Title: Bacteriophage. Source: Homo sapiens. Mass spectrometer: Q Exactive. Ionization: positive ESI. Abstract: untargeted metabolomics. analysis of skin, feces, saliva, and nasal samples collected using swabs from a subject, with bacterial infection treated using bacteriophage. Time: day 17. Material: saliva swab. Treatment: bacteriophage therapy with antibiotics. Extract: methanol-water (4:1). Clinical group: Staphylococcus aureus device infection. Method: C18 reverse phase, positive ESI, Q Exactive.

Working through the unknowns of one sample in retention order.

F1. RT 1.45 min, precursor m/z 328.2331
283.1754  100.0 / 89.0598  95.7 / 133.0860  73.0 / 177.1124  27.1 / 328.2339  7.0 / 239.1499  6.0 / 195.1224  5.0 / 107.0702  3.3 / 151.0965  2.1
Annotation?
Tentatively CCOCCOCCOCCOCCOCCOCCO (C14H30O7, [M+NH4]+). Likely class: Organooxygen compounds. Confidence 0.63.
Possible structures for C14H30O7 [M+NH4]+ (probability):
  CCOCCOCCOCCOCCOCCOCCO: 0.63
  something else: 0.37
Peak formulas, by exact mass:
  89.0598 = C4H9O2+
  133.0860 = C6H13O3+
  177.1124 = C8H17O4+
  195.1224 = C8H19O5+
  239.1499 = C10H23O6+
  283.1754 = C12H27O7+
  328.2339 = C14H34NO7+ (precursor)

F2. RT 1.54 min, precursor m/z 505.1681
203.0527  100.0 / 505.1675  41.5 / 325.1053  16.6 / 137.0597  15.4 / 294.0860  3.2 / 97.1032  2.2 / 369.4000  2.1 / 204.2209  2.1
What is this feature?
[M+Na]+ of C23H30O11; a weak lead is Hovetrichoside A, COc1cc(C(CO)C(OC2OC(CO)C(O)C(O)C2O)c2ccc(O)c(OC)c2)ccc1O or something close to it. Likely class: Stilbenes. Confidence 0.60.
Possible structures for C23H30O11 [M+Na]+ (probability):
  Hovetrichoside A, COc1cc(C(CO)C(OC2OC(CO)C(O)C(O)C2O)c2ccc(O)c(OC)c2)ccc1O: 0.60
  something else: 0.40
Peak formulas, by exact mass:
  137.0597 = C8H9O2+
  203.0527 = C6H12NaO6+
  325.1053 = C17H18NaO5+
  505.1675 = C23H30NaO11+ (precursor)

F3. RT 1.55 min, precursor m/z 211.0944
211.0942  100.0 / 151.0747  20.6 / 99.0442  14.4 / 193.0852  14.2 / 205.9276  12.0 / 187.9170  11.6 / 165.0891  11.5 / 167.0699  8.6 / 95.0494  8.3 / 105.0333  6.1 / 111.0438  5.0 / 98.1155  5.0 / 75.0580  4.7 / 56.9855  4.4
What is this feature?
Ion formula probably C9H16NaO4+. A better scan would help confirm this. Confidence 0.70.
Peak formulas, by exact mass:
  95.0494 = C6H7O+
  99.0442 = C5H7O2+
  105.0333 = C7H5O+
  111.0438 = C6H7O2+
  151.0747 = C9H11O2+
  165.0891 = C8H14NaO2+
  211.0942 = C9H16NaO4+ (precursor)

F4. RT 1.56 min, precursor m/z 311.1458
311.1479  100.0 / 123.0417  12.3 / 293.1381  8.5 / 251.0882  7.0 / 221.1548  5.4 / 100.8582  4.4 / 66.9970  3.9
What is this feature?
Ion formula probably C14H24NaO6+. A better scan would help confirm this. Confidence 0.76.
Peak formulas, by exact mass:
  123.0417 = C5H8NaO2+
  251.0882 = C11H16NaO5+
  311.1479 = C14H24NaO6+ (precursor)

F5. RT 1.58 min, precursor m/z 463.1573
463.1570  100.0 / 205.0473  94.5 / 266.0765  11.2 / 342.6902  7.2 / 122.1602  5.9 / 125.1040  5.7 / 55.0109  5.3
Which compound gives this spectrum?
Ion formula probably C21H28NaO10+. Confidence 0.80.
Peak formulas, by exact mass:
  205.0473 = C9H10NaO4+
  266.0765 = C11H15NaO6+•
  463.1570 = C21H28NaO10+ (precursor)

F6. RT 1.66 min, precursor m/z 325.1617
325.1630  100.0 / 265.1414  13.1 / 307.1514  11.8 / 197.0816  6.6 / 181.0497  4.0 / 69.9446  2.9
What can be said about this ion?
Ion formula probably C15H26NaO6+. Confidence 0.79.
Peak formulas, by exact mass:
  197.0816 = C10H13O4+
  265.1414 = C13H22NaO4+
  307.1514 = C15H24NaO5+
  325.1630 = C15H26NaO6+ (precursor)

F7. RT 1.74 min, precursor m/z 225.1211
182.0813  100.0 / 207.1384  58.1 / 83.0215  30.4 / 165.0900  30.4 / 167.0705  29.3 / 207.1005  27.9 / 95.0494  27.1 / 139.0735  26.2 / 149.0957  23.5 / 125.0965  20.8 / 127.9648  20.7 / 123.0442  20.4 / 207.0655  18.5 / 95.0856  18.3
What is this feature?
By mass alone: 149.0957 C10H13O+, 125.0965 C8H13O+, 95.0856 C7H11+. No confident formula. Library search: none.

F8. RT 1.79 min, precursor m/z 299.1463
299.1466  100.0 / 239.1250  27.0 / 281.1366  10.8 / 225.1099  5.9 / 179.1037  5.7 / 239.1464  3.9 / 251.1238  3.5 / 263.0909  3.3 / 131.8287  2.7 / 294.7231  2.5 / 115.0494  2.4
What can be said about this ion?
C13H24NaO6+; most likely C13H24O6 as [M+Na]+. No structure assigned. Confidence 0.84.
Peak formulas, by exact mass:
  179.1037 = C9H16NaO2+
  225.1099 = C10H18NaO4+
  239.1250 = C11H20NaO4+
  281.1366 = C13H22NaO5+
  299.1466 = C13H24NaO6+ (precursor)
